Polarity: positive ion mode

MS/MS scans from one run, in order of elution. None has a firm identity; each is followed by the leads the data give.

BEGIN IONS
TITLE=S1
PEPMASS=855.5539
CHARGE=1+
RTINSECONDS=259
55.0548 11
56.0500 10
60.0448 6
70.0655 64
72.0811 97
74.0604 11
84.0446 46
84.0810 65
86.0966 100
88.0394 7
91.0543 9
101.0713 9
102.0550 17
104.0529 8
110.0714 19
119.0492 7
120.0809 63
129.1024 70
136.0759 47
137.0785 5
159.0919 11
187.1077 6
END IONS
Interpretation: Small ions: 159.0919 C10H11N2+, 136.0759 C8H10NO+, 129.1024 C6H13N2O+, 120.0809 C8H10N+, 110.0714 C5H8N3+, 102.0550 C4H8NO2+, 101.0713 C4H9N2O+, 91.0543 C7H7+, 88.0394 C3H6NO2+, 86.0966 C5H12N+, 84.0810 C5H10N+, 84.0446 C4H6NO+, 74.0604 C3H8NO+, 72.0811 C4H10N+, 70.0655 C4H8N+, 60.0448 C2H6NO+, 56.0500 C3H6N+, 55.0548 C4H7+. Possible markers: 136.0759 (tyrosine immonium), 120.0809 (phenylalanine immonium), 110.0714 (histidine immonium). Formula: undetermined. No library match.

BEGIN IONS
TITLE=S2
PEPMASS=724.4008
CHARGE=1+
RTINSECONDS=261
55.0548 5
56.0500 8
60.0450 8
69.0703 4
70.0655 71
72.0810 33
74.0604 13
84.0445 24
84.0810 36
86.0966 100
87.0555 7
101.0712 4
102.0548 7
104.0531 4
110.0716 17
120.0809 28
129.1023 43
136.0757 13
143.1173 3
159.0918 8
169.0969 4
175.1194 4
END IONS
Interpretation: Small ions: 159.0918 C10H11N2+, 136.0757 C8H10NO+, 129.1023 C6H13N2O+, 120.0809 C8H10N+, 102.0548 C4H8NO2+, 87.0555 C3H7N2O+, 86.0966 C5H12N+, 84.0810 C5H10N+, 84.0445 C4H6NO+, 74.0604 C3H8NO+, 72.0810 C4H10N+, 70.0655 C4H8N+, 60.0450 C2H6NO+, 56.0500 C3H6N+. Possible markers: 120.0809 (phenylalanine immonium), 86.0966 (leucine or isoleucine immonium), 84.0810 (lysine or pipecolate immonium). Formula: undetermined. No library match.

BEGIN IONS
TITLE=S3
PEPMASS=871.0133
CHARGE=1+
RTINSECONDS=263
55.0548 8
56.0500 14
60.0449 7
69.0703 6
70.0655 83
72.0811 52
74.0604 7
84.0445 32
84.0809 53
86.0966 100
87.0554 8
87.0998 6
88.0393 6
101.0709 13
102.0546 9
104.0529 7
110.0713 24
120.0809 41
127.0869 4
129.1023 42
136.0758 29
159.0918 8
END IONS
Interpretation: Small ions: 159.0918 C10H11N2+, 136.0758 C8H10NO+, 129.1023 C6H13N2O+, 120.0809 C8H10N+, 110.0713 C5H8N3+, 102.0546 C4H8NO2+, 101.0709 C4H9N2O+, 88.0393 C3H6NO2+, 87.0554 C3H7N2O+, 86.0966 C5H12N+, 84.0809 C5H10N+, 84.0445 C4H6NO+, 74.0604 C3H8NO+, 72.0811 C4H10N+, 70.0655 C4H8N+, 69.0703 C5H9+, 60.0449 C2H6NO+, 56.0500 C3H6N+, 55.0548 C4H7+. Possible markers: 136.0758 (tyrosine immonium), 120.0809 (phenylalanine immonium), 110.0713 (histidine immonium). Formula: undetermined. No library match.

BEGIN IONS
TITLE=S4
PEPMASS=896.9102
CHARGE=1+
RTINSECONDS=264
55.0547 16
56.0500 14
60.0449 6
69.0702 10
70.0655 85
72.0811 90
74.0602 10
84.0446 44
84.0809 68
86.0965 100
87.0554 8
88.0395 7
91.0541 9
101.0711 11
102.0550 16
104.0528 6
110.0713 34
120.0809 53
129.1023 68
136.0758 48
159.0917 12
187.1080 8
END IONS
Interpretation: Small ions: 159.0917 C10H11N2+, 136.0758 C8H10NO+, 129.1023 C6H13N2O+, 120.0809 C8H10N+, 110.0713 C5H8N3+, 102.0550 C4H8NO2+, 101.0711 C4H9N2O+, 91.0541 C7H7+, 88.0395 C3H6NO2+, 87.0554 C3H7N2O+, 86.0965 C5H12N+, 84.0809 C5H10N+, 84.0446 C4H6NO+, 74.0602 C3H8NO+, 72.0811 C4H10N+, 70.0655 C4H8N+, 69.0702 C5H9+, 60.0449 C2H6NO+, 56.0500 C3H6N+, 55.0547 C4H7+. Possible markers: 136.0758 (tyrosine immonium), 120.0809 (phenylalanine immonium), 110.0713 (histidine immonium). Formula: undetermined. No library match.

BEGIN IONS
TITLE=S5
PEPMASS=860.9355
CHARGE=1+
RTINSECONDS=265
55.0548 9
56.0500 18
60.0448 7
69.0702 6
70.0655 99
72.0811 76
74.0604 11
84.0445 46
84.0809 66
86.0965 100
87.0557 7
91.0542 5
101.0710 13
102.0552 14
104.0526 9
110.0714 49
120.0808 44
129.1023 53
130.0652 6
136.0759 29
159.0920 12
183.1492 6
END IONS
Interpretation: Small ions: 159.0920 C10H11N2+, 136.0759 C8H10NO+, 130.0652 C9H8N+, 129.1023 C6H13N2O+, 120.0808 C8H10N+, 110.0714 C5H8N3+, 102.0552 C4H8NO2+, 101.0710 C4H9N2O+, 91.0542 C7H7+, 87.0557 C3H7N2O+, 86.0965 C5H12N+, 84.0809 C5H10N+, 84.0445 C4H6NO+, 74.0604 C3H8NO+, 72.0811 C4H10N+, 70.0655 C4H8N+, 69.0702 C5H9+, 60.0448 C2H6NO+, 56.0500 C3H6N+, 55.0548 C4H7+. Possible markers: 136.0759 (tyrosine immonium), 120.0808 (phenylalanine immonium), 110.0714 (histidine immonium). Formula: undetermined. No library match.

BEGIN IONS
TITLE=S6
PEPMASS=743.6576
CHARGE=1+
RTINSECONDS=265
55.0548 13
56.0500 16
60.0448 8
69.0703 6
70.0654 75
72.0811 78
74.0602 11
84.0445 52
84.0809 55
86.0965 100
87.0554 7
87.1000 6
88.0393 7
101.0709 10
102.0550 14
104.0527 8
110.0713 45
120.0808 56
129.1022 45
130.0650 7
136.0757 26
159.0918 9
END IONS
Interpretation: Small ions: 159.0918 C10H11N2+, 136.0757 C8H10NO+, 130.0650 C9H8N+, 129.1022 C6H13N2O+, 120.0808 C8H10N+, 110.0713 C5H8N3+, 102.0550 C4H8NO2+, 101.0709 C4H9N2O+, 88.0393 C3H6NO2+, 87.0554 C3H7N2O+, 86.0965 C5H12N+, 84.0809 C5H10N+, 84.0445 C4H6NO+, 74.0602 C3H8NO+, 72.0811 C4H10N+, 70.0654 C4H8N+, 69.0703 C5H9+, 60.0448 C2H6NO+, 56.0500 C3H6N+, 55.0548 C4H7+. Possible markers: 136.0757 (tyrosine immonium), 120.0808 (phenylalanine immonium), 110.0713 (histidine immonium). Formula: undetermined. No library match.

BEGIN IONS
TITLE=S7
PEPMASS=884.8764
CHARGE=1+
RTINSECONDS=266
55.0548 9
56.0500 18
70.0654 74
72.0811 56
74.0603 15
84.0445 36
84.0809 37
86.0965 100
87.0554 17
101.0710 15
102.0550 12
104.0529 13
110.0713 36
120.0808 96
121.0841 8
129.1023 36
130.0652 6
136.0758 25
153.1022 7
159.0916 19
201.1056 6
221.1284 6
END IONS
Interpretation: Small ions: 159.0916 C10H11N2+, 153.1022 C8H13N2O+, 136.0758 C8H10NO+, 130.0652 C9H8N+, 129.1023 C6H13N2O+, 120.0808 C8H10N+, 110.0713 C5H8N3+, 102.0550 C4H8NO2+, 101.0710 C4H9N2O+, 87.0554 C3H7N2O+, 86.0965 C5H12N+, 84.0809 C5H10N+, 84.0445 C4H6NO+, 74.0603 C3H8NO+, 72.0811 C4H10N+, 70.0654 C4H8N+, 56.0500 C3H6N+, 55.0548 C4H7+. Possible markers: 159.0916 (tryptophan immonium), 136.0758 (tyrosine immonium), 120.0808 (phenylalanine immonium). Formula: undetermined. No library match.

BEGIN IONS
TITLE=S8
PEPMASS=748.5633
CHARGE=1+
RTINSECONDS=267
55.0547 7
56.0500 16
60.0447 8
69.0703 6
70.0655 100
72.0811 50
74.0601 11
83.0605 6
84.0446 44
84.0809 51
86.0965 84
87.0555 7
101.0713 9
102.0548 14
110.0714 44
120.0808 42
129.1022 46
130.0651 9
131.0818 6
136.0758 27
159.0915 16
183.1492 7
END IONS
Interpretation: Small ions: 159.0915 C10H11N2+, 136.0758 C8H10NO+, 131.0818 C5H11N2O2+, 130.0651 C9H8N+, 129.1022 C6H13N2O+, 120.0808 C8H10N+, 110.0714 C5H8N3+, 102.0548 C4H8NO2+, 101.0713 C4H9N2O+, 87.0555 C3H7N2O+, 86.0965 C5H12N+, 84.0809 C5H10N+, 84.0446 C4H6NO+, 83.0605 C4H7N2+, 74.0601 C3H8NO+, 72.0811 C4H10N+, 70.0655 C4H8N+, 69.0703 C5H9+, 60.0447 C2H6NO+, 56.0500 C3H6N+, 55.0547 C4H7+. Possible markers: 159.0915 (tryptophan immonium), 136.0758 (tyrosine immonium), 120.0808 (phenylalanine immonium). Formula: undetermined. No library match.

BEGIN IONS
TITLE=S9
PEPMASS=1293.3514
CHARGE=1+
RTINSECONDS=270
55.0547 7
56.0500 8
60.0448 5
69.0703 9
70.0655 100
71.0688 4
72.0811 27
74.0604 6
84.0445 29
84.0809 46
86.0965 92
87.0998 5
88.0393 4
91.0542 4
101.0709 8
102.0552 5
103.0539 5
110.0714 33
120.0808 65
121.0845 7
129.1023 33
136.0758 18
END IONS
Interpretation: Small ions: 136.0758 C8H10NO+, 129.1023 C6H13N2O+, 120.0808 C8H10N+, 110.0714 C5H8N3+, 102.0552 C4H8NO2+, 101.0709 C4H9N2O+, 86.0965 C5H12N+, 84.0809 C5H10N+, 84.0445 C4H6NO+, 74.0604 C3H8NO+, 72.0811 C4H10N+, 70.0655 C4H8N+, 69.0703 C5H9+, 56.0500 C3H6N+, 55.0547 C4H7+. Possible markers: 136.0758 (tyrosine immonium), 120.0808 (phenylalanine immonium), 110.0714 (histidine immonium). Formula: undetermined. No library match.

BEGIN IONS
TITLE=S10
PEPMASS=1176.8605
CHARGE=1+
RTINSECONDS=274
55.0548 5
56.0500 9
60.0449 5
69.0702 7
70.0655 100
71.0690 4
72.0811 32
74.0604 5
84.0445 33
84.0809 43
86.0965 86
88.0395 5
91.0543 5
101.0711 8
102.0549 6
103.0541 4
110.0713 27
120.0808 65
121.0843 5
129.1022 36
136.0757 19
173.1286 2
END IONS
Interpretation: Small ions: 136.0757 C8H10NO+, 120.0808 C8H10N+, 110.0713 C5H8N3+, 102.0549 C4H8NO2+, 101.0711 C4H9N2O+, 86.0965 C5H12N+, 84.0809 C5H10N+, 84.0445 C4H6NO+, 74.0604 C3H8NO+, 72.0811 C4H10N+, 70.0655 C4H8N+, 69.0702 C5H9+, 60.0449 C2H6NO+, 56.0500 C3H6N+, 55.0548 C4H7+. Possible markers: 136.0757 (tyrosine immonium), 120.0808 (phenylalanine immonium), 110.0713 (histidine immonium). Formula: undetermined. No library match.

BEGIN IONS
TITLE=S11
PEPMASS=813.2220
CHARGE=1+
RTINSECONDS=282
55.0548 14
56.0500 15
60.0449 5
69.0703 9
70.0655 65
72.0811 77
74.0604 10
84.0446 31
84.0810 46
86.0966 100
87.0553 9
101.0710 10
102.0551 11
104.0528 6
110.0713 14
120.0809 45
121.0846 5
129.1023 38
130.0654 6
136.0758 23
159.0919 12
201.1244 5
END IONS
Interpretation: Small ions: 159.0919 C10H11N2+, 136.0758 C8H10NO+, 130.0654 C9H8N+, 129.1023 C6H13N2O+, 120.0809 C8H10N+, 110.0713 C5H8N3+, 102.0551 C4H8NO2+, 101.0710 C4H9N2O+, 87.0553 C3H7N2O+, 86.0966 C5H12N+, 84.0810 C5H10N+, 84.0446 C4H6NO+, 74.0604 C3H8NO+, 72.0811 C4H10N+, 70.0655 C4H8N+, 69.0703 C5H9+, 60.0449 C2H6NO+, 56.0500 C3H6N+, 55.0548 C4H7+. Possible markers: 136.0758 (tyrosine immonium), 120.0809 (phenylalanine immonium), 86.0966 (leucine or isoleucine immonium). Formula: undetermined. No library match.

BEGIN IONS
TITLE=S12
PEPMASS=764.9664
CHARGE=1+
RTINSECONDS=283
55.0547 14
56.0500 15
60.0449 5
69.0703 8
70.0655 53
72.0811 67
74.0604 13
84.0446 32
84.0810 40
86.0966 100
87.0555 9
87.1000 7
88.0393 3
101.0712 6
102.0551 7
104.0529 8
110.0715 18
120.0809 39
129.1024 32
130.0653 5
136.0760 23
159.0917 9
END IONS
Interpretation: Small ions: 159.0917 C10H11N2+, 136.0760 C8H10NO+, 130.0653 C9H8N+, 129.1024 C6H13N2O+, 120.0809 C8H10N+, 102.0551 C4H8NO2+, 101.0712 C4H9N2O+, 87.0555 C3H7N2O+, 86.0966 C5H12N+, 84.0810 C5H10N+, 84.0446 C4H6NO+, 74.0604 C3H8NO+, 72.0811 C4H10N+, 70.0655 C4H8N+, 69.0703 C5H9+, 60.0449 C2H6NO+, 56.0500 C3H6N+, 55.0547 C4H7+. Possible markers: 136.0760 (tyrosine immonium), 120.0809 (phenylalanine immonium), 86.0966 (leucine or isoleucine immonium). Formula: undetermined. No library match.

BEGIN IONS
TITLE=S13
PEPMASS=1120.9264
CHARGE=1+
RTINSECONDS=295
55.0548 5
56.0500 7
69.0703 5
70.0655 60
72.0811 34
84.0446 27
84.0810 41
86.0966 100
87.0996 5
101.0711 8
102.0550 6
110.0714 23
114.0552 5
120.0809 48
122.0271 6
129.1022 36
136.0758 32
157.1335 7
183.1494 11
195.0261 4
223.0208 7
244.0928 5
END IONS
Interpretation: Small ions: 157.1335 C8H17N2O+, 136.0758 C8H10NO+, 129.1022 C6H13N2O+, 120.0809 C8H10N+, 110.0714 C5H8N3+, 102.0550 C4H8NO2+, 101.0711 C4H9N2O+, 86.0966 C5H12N+, 84.0810 C5H10N+, 84.0446 C4H6NO+, 72.0811 C4H10N+, 70.0655 C4H8N+, 56.0500 C3H6N+. Possible markers: 136.0758 (tyrosine immonium), 120.0809 (phenylalanine immonium), 110.0714 (histidine immonium). Formula: undetermined. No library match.

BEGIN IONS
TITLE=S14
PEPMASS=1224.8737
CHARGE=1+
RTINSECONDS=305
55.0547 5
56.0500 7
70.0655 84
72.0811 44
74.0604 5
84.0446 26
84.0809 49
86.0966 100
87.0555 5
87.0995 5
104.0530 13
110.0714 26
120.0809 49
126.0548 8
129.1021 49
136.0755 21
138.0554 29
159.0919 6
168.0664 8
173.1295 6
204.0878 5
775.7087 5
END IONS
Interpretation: Small ions: 168.0664 C8H10NO3+, 159.0919 C10H11N2+, 138.0554 C7H8NO2+, 120.0809 C8H10N+, 110.0714 C5H8N3+, 87.0555 C3H7N2O+, 86.0966 C5H12N+, 84.0809 C5H10N+, 84.0446 C4H6NO+, 74.0604 C3H8NO+, 72.0811 C4H10N+, 70.0655 C4H8N+, 56.0500 C3H6N+. Possible markers: 120.0809 (phenylalanine immonium), 110.0714 (histidine immonium), 86.0966 (leucine or isoleucine immonium). Formula: undetermined. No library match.

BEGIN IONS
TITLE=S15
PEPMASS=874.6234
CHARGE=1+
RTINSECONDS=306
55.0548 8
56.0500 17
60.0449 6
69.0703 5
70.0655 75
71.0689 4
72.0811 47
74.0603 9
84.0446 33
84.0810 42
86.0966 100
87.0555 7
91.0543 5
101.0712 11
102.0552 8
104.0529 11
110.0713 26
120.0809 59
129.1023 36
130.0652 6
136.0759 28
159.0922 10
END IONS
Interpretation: Small ions: 159.0922 C10H11N2+, 136.0759 C8H10NO+, 130.0652 C9H8N+, 129.1023 C6H13N2O+, 120.0809 C8H10N+, 110.0713 C5H8N3+, 102.0552 C4H8NO2+, 101.0712 C4H9N2O+, 87.0555 C3H7N2O+, 86.0966 C5H12N+, 84.0810 C5H10N+, 84.0446 C4H6NO+, 74.0603 C3H8NO+, 72.0811 C4H10N+, 70.0655 C4H8N+, 69.0703 C5H9+, 60.0449 C2H6NO+, 56.0500 C3H6N+, 55.0548 C4H7+. Possible markers: 136.0759 (tyrosine immonium), 120.0809 (phenylalanine immonium), 110.0713 (histidine immonium). Formula: undetermined. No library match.

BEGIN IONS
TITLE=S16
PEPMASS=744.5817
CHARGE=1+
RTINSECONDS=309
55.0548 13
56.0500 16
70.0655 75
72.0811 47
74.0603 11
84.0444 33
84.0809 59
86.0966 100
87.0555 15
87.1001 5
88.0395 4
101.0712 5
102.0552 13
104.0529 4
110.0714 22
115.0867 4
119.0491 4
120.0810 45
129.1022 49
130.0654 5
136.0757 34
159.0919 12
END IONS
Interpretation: Small ions: 159.0919 C10H11N2+, 136.0757 C8H10NO+, 129.1022 C6H13N2O+, 120.0810 C8H10N+, 110.0714 C5H8N3+, 102.0552 C4H8NO2+, 87.0555 C3H7N2O+, 86.0966 C5H12N+, 84.0809 C5H10N+, 84.0444 C4H6NO+, 74.0603 C3H8NO+, 72.0811 C4H10N+, 70.0655 C4H8N+, 56.0500 C3H6N+, 55.0548 C4H7+. Possible markers: 136.0757 (tyrosine immonium), 120.0810 (phenylalanine immonium), 110.0714 (histidine immonium). Formula: undetermined. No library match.

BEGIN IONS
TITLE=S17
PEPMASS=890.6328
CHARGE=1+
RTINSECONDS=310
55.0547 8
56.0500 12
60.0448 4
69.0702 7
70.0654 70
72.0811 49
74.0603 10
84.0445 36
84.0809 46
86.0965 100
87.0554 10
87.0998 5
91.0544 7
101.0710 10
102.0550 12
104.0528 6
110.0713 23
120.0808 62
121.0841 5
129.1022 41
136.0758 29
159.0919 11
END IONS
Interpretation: Small ions: 159.0919 C10H11N2+, 136.0758 C8H10NO+, 129.1022 C6H13N2O+, 120.0808 C8H10N+, 110.0713 C5H8N3+, 102.0550 C4H8NO2+, 101.0710 C4H9N2O+, 91.0544 C7H7+, 87.0554 C3H7N2O+, 86.0965 C5H12N+, 84.0809 C5H10N+, 84.0445 C4H6NO+, 74.0603 C3H8NO+, 72.0811 C4H10N+, 70.0654 C4H8N+, 69.0702 C5H9+, 56.0500 C3H6N+, 55.0547 C4H7+. Possible markers: 136.0758 (tyrosine immonium), 120.0808 (phenylalanine immonium), 110.0713 (histidine immonium). Formula: undetermined. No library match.

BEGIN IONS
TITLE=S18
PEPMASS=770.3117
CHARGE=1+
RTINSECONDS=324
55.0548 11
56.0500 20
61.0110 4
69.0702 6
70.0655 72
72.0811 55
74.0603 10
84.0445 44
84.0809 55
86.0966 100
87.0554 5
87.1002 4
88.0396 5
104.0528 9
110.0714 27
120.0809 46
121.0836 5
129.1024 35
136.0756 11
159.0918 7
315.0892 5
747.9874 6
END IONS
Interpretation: Small ions: 159.0918 C10H11N2+, 129.1024 C6H13N2O+, 120.0809 C8H10N+, 110.0714 C5H8N3+, 88.0396 C3H6NO2+, 87.0554 C3H7N2O+, 86.0966 C5H12N+, 84.0809 C5H10N+, 84.0445 C4H6NO+, 74.0603 C3H8NO+, 72.0811 C4H10N+, 70.0655 C4H8N+, 69.0702 C5H9+, 56.0500 C3H6N+, 55.0548 C4H7+. Possible markers: 120.0809 (phenylalanine immonium), 110.0714 (histidine immonium), 86.0966 (leucine or isoleucine immonium). Formula: undetermined. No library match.

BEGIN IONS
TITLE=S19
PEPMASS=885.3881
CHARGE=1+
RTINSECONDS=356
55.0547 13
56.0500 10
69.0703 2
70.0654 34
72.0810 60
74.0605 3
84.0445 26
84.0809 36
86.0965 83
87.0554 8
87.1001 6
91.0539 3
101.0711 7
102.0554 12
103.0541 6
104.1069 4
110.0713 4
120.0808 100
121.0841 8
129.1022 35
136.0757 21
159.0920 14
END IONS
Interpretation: Small ions: 159.0920 C10H11N2+, 136.0757 C8H10NO+, 129.1022 C6H13N2O+, 120.0808 C8H10N+, 103.0541 C8H7+, 102.0554 C4H8NO2+, 101.0711 C4H9N2O+, 87.0554 C3H7N2O+, 86.0965 C5H12N+, 84.0809 C5H10N+, 84.0445 C4H6NO+, 72.0810 C4H10N+, 70.0654 C4H8N+, 56.0500 C3H6N+, 55.0547 C4H7+. Possible markers: 136.0757 (tyrosine immonium), 120.0808 (phenylalanine immonium), 86.0965 (leucine or isoleucine immonium). Formula: undetermined. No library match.

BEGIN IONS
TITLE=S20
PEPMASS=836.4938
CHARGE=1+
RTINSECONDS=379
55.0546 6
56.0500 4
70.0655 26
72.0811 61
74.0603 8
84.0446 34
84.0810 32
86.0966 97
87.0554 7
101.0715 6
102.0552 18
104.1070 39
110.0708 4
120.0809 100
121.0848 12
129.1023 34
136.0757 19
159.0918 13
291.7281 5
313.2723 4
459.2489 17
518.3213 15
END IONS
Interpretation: Small ions: 159.0918 C10H11N2+, 136.0757 C8H10NO+, 129.1023 C6H13N2O+, 120.0809 C8H10N+, 104.1070 C5H14NO+, 102.0552 C4H8NO2+, 101.0715 C4H9N2O+, 87.0554 C3H7N2O+, 86.0966 C5H12N+, 84.0810 C5H10N+, 84.0446 C4H6NO+, 74.0603 C3H8NO+, 72.0811 C4H10N+, 70.0655 C4H8N+, 55.0546 C4H7+. Possible markers: 136.0757 (tyrosine immonium), 120.0809 (phenylalanine immonium), 104.1070 (choline). Formula: undetermined. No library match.

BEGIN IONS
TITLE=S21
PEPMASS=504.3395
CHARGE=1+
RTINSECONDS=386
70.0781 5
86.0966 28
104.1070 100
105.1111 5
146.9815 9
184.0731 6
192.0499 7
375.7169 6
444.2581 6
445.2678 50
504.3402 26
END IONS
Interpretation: A weak lead: LPC O-16:0, C24H52NO6P, [M+Na]+.
Peak assignments: m/z 86.0966 C5H12N+; m/z 104.1070 C5H14NO+; m/z 146.9815 C2H5NaO4P+; m/z 445.2678 C21H43NaO6P+ (C3H9N lost); m/z 504.3402 C24H52NNaO6P+ (precursor)

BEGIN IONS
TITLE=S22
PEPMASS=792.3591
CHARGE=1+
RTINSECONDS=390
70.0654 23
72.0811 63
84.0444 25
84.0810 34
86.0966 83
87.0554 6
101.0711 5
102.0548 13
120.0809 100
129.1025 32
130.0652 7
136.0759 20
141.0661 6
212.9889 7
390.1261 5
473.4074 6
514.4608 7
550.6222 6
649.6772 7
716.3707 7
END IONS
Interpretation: Small ions: 141.0661 C6H9N2O2+, 136.0759 C8H10NO+, 130.0652 C9H8N+, 129.1025 C6H13N2O+, 120.0809 C8H10N+, 102.0548 C4H8NO2+, 87.0554 C3H7N2O+, 86.0966 C5H12N+, 84.0810 C5H10N+, 84.0444 C4H6NO+, 72.0811 C4H10N+, 70.0654 C4H8N+. Possible markers: 136.0759 (tyrosine immonium), 120.0809 (phenylalanine immonium), 86.0966 (leucine or isoleucine immonium). Formula: undetermined. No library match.

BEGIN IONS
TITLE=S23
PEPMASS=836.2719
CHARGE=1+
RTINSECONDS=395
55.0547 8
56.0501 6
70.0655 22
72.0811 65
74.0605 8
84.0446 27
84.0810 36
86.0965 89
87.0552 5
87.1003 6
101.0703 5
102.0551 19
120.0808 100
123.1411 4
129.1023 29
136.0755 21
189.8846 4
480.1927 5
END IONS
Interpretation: Small ions: 129.1023 C6H13N2O+, 120.0808 C8H10N+, 102.0551 C4H8NO2+, 86.0965 C5H12N+, 84.0810 C5H10N+, 84.0446 C4H6NO+, 74.0605 C3H8NO+, 72.0811 C4H10N+, 70.0655 C4H8N+, 56.0501 C3H6N+, 55.0547 C4H7+. Possible markers: 120.0808 (phenylalanine immonium), 86.0965 (leucine or isoleucine immonium), 84.0810 (lysine or pipecolate immonium). Formula: undetermined. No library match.
